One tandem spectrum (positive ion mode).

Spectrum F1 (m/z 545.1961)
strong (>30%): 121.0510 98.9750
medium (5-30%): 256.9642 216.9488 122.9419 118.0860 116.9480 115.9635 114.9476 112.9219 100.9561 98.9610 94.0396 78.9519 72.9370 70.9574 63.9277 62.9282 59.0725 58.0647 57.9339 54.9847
By mass alone: 118.0860 C5H12NO2+, 94.0396 C4H4N3+. No formula scored well. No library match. Observed at 1363 s.

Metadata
Organism listed for the study: Water
Material: river water passive sampler extract
Method: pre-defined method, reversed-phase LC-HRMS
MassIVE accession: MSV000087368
